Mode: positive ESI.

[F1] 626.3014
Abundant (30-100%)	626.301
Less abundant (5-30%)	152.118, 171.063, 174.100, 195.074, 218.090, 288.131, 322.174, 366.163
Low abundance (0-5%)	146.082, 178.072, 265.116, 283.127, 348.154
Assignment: Low-mass fragments fit 152.118 C8H14N3+, 146.082 C6H12NO3+. No confident formula. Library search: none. RT 191 s.

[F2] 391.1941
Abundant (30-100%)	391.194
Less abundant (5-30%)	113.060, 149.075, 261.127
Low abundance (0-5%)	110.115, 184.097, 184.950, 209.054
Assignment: The ion is C16H32NaO9+. Another ion of the same compound would help confirm this. RT 192 s.

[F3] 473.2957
Abundant (30-100%)	89.060 [C4H9O2+], 133.086, 473.296 [C21H45O11+ (precursor)]
Less abundant (5-30%)	87.044 [C4H7O2+], 177.112
Low abundance (0-5%)	59.050, 131.070, 221.139, 239.149, 283.175 [C12H27O7+], 327.201
Assignment: Ion C21H45O11+, likely [M+H]+ of C21H44O11; structure open. RT 196 s.
Ranked candidates for C21H44O11 [M+H]+: COCCOCCOCCOCCOCCOCCOCCOCCOCCOCCO (0.30) | CC(O)COCCOCCOCCOCCOCCOCCOCCOCCOCCO (0.09) | OCCCOCCOCCOCCOCCOCCOCCOCCOCCOCCO (in silico) (0.06) | none of these (0.55)

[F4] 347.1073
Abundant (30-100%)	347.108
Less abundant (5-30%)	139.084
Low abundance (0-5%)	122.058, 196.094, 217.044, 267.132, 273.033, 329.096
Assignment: Mass differences fit H2O to 329.096. Ranked ion formulas (unconfirmed): C11H20N2NaO9+, score 0.41; C12H24N2NaO4S2+, score 0.26. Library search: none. RT 197 s.

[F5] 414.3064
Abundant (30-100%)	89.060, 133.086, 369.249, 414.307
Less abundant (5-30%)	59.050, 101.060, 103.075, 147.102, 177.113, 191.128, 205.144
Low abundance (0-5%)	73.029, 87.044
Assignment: Mass differences fit C2H7N to 369.249. Low-mass fragments fit 147.102 C7H15O3+, 103.075 C5H11O2+, 101.060 C5H9O2+, 89.060 C4H9O2+, 59.050 C3H7O+. No confident formula. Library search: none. RT 206 s.

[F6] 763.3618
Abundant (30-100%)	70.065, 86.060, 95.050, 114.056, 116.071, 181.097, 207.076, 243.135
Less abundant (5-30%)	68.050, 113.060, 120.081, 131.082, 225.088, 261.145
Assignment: Low-mass fragments fit 131.082 C5H11N2O2+, 120.081 C8H10N+, 116.071 C5H10NO2+, 114.056 C5H8NO2+, 113.060 C6H9O2+, 95.050 C6H7O+, 86.060 C4H8NO+, 70.065 C4H8N+, 68.050 C4H6N+. No confident formula. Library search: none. RT 212 s.

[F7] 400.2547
Abundant (30-100%)	103.039 [C4H7O3+], 383.228 [C17H35O9+ (NH3 lost)]
Less abundant (5-30%)	59.050 [C3H7O+], 87.044 [C4H7O2+], 89.060 [C4H9O2+], 103.075 [C5H11O2+], 117.055 [C5H9O3+], 126.940, 173.042, 173.134, 176.024, 192.846, 292.679, 324.056
Assignment: Tentatively CCOC(=O)COCCOCCOCCOCCOCCOCCOC or a related isomer (C17H34O9, [M+NH4]+). Likely class: Carboxylic acids and derivatives. RT 213 s.
Ranked candidates for C17H34O9 [M+NH4]+: CCOCCOCCOCCOCCOCCOCCOCC(=O)OC (0.14) | CCOC(=O)COCCOCCOCCOCCOCCOCCOC (0.12) | none of these (0.74)

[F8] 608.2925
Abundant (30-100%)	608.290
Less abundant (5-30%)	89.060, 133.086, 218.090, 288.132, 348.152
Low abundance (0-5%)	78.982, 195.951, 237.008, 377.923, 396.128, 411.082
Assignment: Low-mass fragments fit 89.060 C4H9O2+. No confident formula. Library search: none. RT 217 s.

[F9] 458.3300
Abundant (30-100%)	89.060 [C4H9O2+], 413.275 [C19H41O9+ (C2H7N lost)], 458.333 [C21H48NO9+ (precursor)]
Less abundant (5-30%)	59.050 [C3H7O+], 103.075 [C5H11O2+], 133.086, 147.102 [C7H15O3+], 191.128 [C9H19O4+]
Low abundance (0-5%)	87.044 [C4H7O2+], 101.060 [C5H9O2+], 177.112, 205.144 [C10H21O4+], 235.154, 355.232
Assignment: Best ion formula, uncertain: C21H48NO9+. Likely class: Organooxygen compounds. RT 217 s.

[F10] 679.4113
Abundant (30-100%)	89.060 [C4H9O2+ (piece *CCOCCO)], 133.086
Less abundant (5-30%)	87.044 [C4H7O2+], 91.913, 177.113, 256.153, 477.715, 613.765, 627.957, 679.410 [C30H63O16+ (precursor)]
Low abundance (0-5%)	249.813, 592.193
Assignment: Likely HO-PEG15-OH, OCCOCCOCCOCCOCCOCCOCCOCCOCCOCCOCCOCCOCCOCCOCCO (C30H62O16, [M+H]+). Likely class: Organooxygen compounds. RT 225 s.
Ranked candidates for C30H62O16 [M+H]+: HO-PEG15-OH, OCCOCCOCCOCCOCCOCCOCCOCCOCCOCCOCCOCCOCCOCCOCCO (0.84) | none of these (0.16)

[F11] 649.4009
Abundant (30-100%)	89.060 [C4H9O2+], 133.086
Less abundant (5-30%)	87.044 [C4H7O2+], 177.113, 649.401 [C29H61O15+ (precursor)]
Low abundance (0-5%)	221.138, 494.271
Assignment: Ion C29H61O15+, likely [M+H]+ of C29H60O15; structure open. RT 234 s.
Ranked candidates for C29H60O15 [M+H]+: OCCOCCOCCOCCOCCOCCOCCCOCCOCCOCCOCCOCCOCCOCCO (in silico) (0.05) | COCCOCCOCCOCCOCCOCCOCCOCCOCCOCCOCCOCCOCCOCCO (0.03) | CC(COCCOCCOCCOCCOCCOCCOCCO)OCCOCCOCCOCCOCCOCCO (in silico) (0.03) | none of these (0.89)

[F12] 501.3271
Abundant (30-100%)	89.060 [C4H9O2+], 133.086
Less abundant (5-30%)	59.050 [C3H7O+], 87.044 [C4H7O2+], 101.060 [C5H9O2+], 103.075 [C5H11O2+], 147.102 [C7H15O3+], 177.112, 191.128 [C9H19O4+], 501.327 [C23H49O11+ (precursor)]
Low abundance (0-5%)	131.070, 235.154
Assignment: Best ion formula, uncertain: C23H49O11+. Likely class: Organooxygen compounds. RT 238 s.

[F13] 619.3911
Abundant (30-100%)	89.060 [C4H9O2+], 133.086
Less abundant (5-30%)	59.050 [C3H7O+], 87.044 [C4H7O2+], 177.112, 619.391 [C28H59O14+ (precursor)]
Low abundance (0-5%)	131.070 [C6H11O3+], 191.128
Assignment: Best ion formula, uncertain: C28H59O14+. RT 245 s.

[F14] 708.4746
Abundant (30-100%)	89.060 [C4H9O2+], 133.086
Less abundant (5-30%)	87.044 [C4H7O2+], 177.113, 708.475 [C32H70NO15+ (precursor)]
Low abundance (0-5%)	59.050 [C3H7O+]
Assignment: Ion C32H70NO15+, likely [M+NH4]+ of C32H66O15; structure open. Likely class: Organooxygen compounds. RT 251 s.

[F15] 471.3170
Abundant (30-100%)	59.050 [C3H7O+], 89.060 [C4H9O2+], 133.086, 147.102 [C7H15O3+], 471.317 [C22H47O10+ (precursor)]
Less abundant (5-30%)	87.044 [C4H7O2+], 101.060 [C5H9O2+], 103.075 [C5H11O2+], 177.112, 191.128 [C9H19O4+], 205.144 [C10H21O4+]
Low abundance (0-5%)	161.117 [C8H17O3+], 235.154, 249.170 [C12H25O5+]
Assignment: Ion C22H47O10+, likely [M+H]+ of C22H46O10; structure open. Likely class: Organooxygen compounds. RT 254 s.

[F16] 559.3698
Abundant (30-100%)	89.060 [C4H9O2+], 133.086
Less abundant (5-30%)	59.050 [C3H7O+], 87.044 [C4H7O2+], 101.060 [C5H9O2+], 103.076 [C5H11O2+], 147.102 [C7H15O3+], 177.113, 191.128 [C9H19O4+], 559.370 [C26H55O12+ (precursor)]
Low abundance (0-5%)	131.071, 297.192
Assignment: Best ion formula, uncertain: C26H55O12+. RT 272 s.

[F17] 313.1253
Abundant (30-100%)	313.126 [C13H22NaO7+ (precursor)]
Less abundant (5-30%)	209.079 [C9H14NaO4+], 213.073 [C8H14NaO5+]
Low abundance (0-5%)	127.037 [C4H8NaO3+]
Assignment: [M+Na]+ of C13H22O7; best candidate, uncertain: COC(=O)CC(C)OC(=O)CC(C)OC(=O)CC(C)O. RT 273 s.
Ranked candidates for C13H22O7 [M+Na]+: COC(=O)CC(C)OC(=O)CC(C)OC(=O)CC(C)O (0.61) | none of these (0.39)

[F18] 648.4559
Abundant (30-100%)	89.060 [C4H9O2+], 133.086
Less abundant (5-30%)	59.050 [C3H7O+], 87.044 [C4H7O2+], 101.060 [C5H9O2+], 103.076 [C5H11O2+], 147.102 [C7H15O3+], 177.112, 648.453 [C30H66NO13+ (precursor)]
Assignment: Ion C30H66NO13+, likely [M+NH4]+ of C30H62O13; structure open. RT 277 s.
Ranked candidates for C30H62O13 [M+NH4]+: CC(CO)OCC(C)OCC(C)OCC(C)OCC(C)OCC(C)OCCOCCOCCOCCOCCOCCO (in silico) (0.10) | CCCCCCOCCOCCOCCOCCOCCOCCOCCOCCOCCOCCOCCOCCO (0.03) | none of these (0.87)

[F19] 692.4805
Abundant (30-100%)	89.060 [C4H9O2+], 133.086
Less abundant (5-30%)	59.050 [C3H7O+], 87.044 [C4H7O2+], 103.075 [C5H11O2+], 147.102 [C7H15O3+], 177.112, 692.482 [C32H70NO14+ (precursor)]
Low abundance (0-5%)	131.071
Assignment: Best ion formula, uncertain: C32H70NO14+. Likely class: Organooxygen compounds. RT 282 s.
Ranked candidates for C32H66O14 [M+NH4]+: CC(CO)OCC(C)OCC(C)OCC(C)OCC(C)OCC(C)OCCOCCOCCOCCOCCOCCOCCO (in silico) (0.10) | none of these (0.90)

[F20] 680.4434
Abundant (30-100%)	89.060 [C4H9O2+], 133.086
Less abundant (5-30%)	87.044 [C4H7O2+], 177.112, 680.444 [C30H66NO15+ (precursor)]
Low abundance (0-5%)	59.050 [C3H7O+], 131.070, 663.418
Assignment: Ion C30H66NO15+, likely [M+NH4]+ of C30H62O15; structure open. Likely class: Organooxygen compounds. RT 283 s.
Ranked candidates for C30H62O15 [M+NH4]+: CCOCCOCCOCCOCCOCCOCCOCCOCCOCCOCCOCCOCCOCCOCCO (0.43) | OCCOCCOCCOCCOCCOCCOCCCCOCCOCCOCCOCCOCCOCCOCCO (0.17) | none of these (0.40)

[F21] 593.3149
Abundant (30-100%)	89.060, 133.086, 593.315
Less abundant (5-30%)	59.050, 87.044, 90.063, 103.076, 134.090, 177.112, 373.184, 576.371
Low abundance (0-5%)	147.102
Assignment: Low-mass fragments fit 103.076 C5H11O2+, 89.060 C4H9O2+, 87.044 C4H7O2+, 59.050 C3H7O+. Ranked ion formulas (unconfirmed): C32H49O8S+, score 0.25; C26H50NaO13+, score 0.24. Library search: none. RT 288 s.

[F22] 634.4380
Abundant (30-100%)	59.050 [C3H7O+], 89.060 [C4H9O2+], 133.086
Less abundant (5-30%)	87.044 [C4H7O2+], 101.060 [C5H9O2+], 103.075 [C5H11O2+], 147.102 [C7H15O3+], 177.112, 191.128 [C9H19O4+], 617.411 [C29H61O13+ (NH3 lost)], 634.439 [C29H64NO13+ (precursor)]
Assignment: Ion C29H64NO13+, likely [M+NH4]+ of C29H60O13; structure open. RT 298 s.
Ranked candidates for C29H60O13 [M+NH4]+: CCCCOCCOCCOCCOCCOCCOCCOCCOCCOCCOCCOCCOCCOC (0.14) | none of these (0.86)

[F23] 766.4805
Abundant (30-100%)	89.060 [C4H9O2+], 103.039 [C4H7O3+]
Less abundant (5-30%)	59.050 [C3H7O+], 87.044 [C4H7O2+], 103.076 [C5H11O2+], 117.055 [C5H9O3+], 133.086, 147.065 [C6H11O4+], 766.481 [C34H72NO17+ (precursor)]
Low abundance (0-5%)	101.060, 177.112
Assignment: [M+NH4]+ of C34H68O17; best candidate, uncertain: CC(C)(C)OC(=O)COCCOCCOCCOCCOCCOCCOCCOCCOCCOCCOCCOCCOCCOCCO. Likely class: Carboxylic acids and derivatives. RT 300 s.
Ranked candidates for C34H68O17 [M+NH4]+: CC(C)(C)OC(=O)COCCOCCOCCOCCOCCOCCOCCOCCOCCOCCOCCOCCOCCOCCO (0.52) | none of these (0.48)

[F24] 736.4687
Abundant (30-100%)	89.060 [C4H9O2+], 103.039 [C4H7O3+]
Less abundant (5-30%)	59.050 [C3H7O+], 87.044 [C4H7O2+], 101.060 [C5H9O2+], 117.055 [C5H9O3+], 133.086, 147.065 [C6H11O4+], 736.468 [C33H70NO16+ (precursor)]
Low abundance (0-5%)	103.075 [C5H11O2+], 131.071, 147.102, 177.112
Assignment: Ion C33H70NO16+, likely [M+NH4]+ of C33H66O16; structure open. RT 319 s.
Ranked candidates for C33H66O16 [M+NH4]+: COCCOCCOCCOCCOCCOCCOCCOCCOCCOCCOCCOCCOCCOCC(=O)OC(C)(C)C (0.24) | COC(=O)CCOCCOCCOCCOCCOCCOCCOCCOCCOCCOCCOCCOCCOCCOC(C)C (in silico) (0.04) | none of these (0.72)

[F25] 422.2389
Abundant (30-100%)	422.239 [C19H36NO9+ (precursor)]
Less abundant (5-30%)	69.034 [C4H5O+], 155.070 [C8H11O3+], 205.107 [C9H17O5+], 259.119 [C12H19O6+], 291.144 [C13H23O7+], 377.180 [C17H29O9+ (C2H7N lost)]
Low abundance (0-5%)	87.044 [C4H7O2+], 101.060 [C5H9O2+], 119.070 [C5H11O3+], 173.082 [C8H13O4+], 187.097 [C9H15O4+], 270.225, 392.232
Assignment: Best ion formula, uncertain: C19H36NO9+. RT 347 s.

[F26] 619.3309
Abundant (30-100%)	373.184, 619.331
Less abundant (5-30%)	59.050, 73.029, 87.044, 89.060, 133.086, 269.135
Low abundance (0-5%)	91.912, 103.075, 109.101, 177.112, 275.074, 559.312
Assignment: Low-mass fragments fit 89.060 C4H9O2+, 87.044 C4H7O2+, 73.029 C3H5O2+, 59.050 C3H7O+. Ranked ion formulas (unconfirmed): C28H52NaO13+, score 0.18. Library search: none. RT 452 s.

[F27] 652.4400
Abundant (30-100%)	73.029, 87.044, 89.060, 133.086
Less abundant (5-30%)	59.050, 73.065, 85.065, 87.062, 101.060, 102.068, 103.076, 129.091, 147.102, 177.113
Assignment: Low-mass fragments fit 147.102 C7H15O3+, 129.091 C7H13O2+, 103.076 C5H11O2+, 101.060 C5H9O2+, 89.060 C4H9O2+, 87.044 C4H7O2+, 85.065 C5H9O+, 73.065 C4H9O+, 73.029 C3H5O2+, 59.050 C3H7O+. Ranked ion formulas (unconfirmed): C34H63NNaO9+, score 0.26; C36H62NO9+, score 0.09. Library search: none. RT 452 s.

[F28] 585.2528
Abundant (30-100%)	585.253 [C26H42NaO13+ (precursor)]
Less abundant (5-30%)	59.050 [C3H7O+], 73.029 [C3H5O2+], 87.045 [C4H7O2+], 89.060 [C4H9O2+], 91.911, 133.086, 177.114, 195.064 [C8H12NaO4+], 299.111 [C12H20NaO7+], 309.131 [C14H22NaO6+], 395.168 [C18H28NaO8+], 517.041
Low abundance (0-5%)	385.145
Assignment: Best ion formula, uncertain: C26H42NaO13+. RT 485 s.

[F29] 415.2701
Abundant (30-100%)	109.101 [C8H13+], 127.112 [C8H15O+], 133.101, 151.112 [C10H15O+]
Less abundant (5-30%)	67.055 [C5H7+], 81.070 [C6H9+], 91.054 [C7H7+], 105.070 [C8H9+], 107.086 [C8H11+], 123.117 [C9H15+], 169.123 [C10H17O2+], 187.133 [C10H19O3+], 415.271 [C22H39O7+ (precursor)]
Low abundance (0-5%)	93.070
Assignment: Ion C22H39O7+, likely [M+H]+ of C22H38O7; structure open. RT 521 s.
Ranked candidates for C22H38O7 [M+H]+: CCCCCC1CC(O)CC(=O)OC(CCCCC)CC(OC(C)=O)CC(=O)O1 (in silico) (0.16) | none of these (0.84)

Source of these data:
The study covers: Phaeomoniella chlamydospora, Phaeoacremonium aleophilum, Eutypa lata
MS platform: Q Exactive
Sample: material: fungal culture extract
Study: Fungal Siderophores
MassIVE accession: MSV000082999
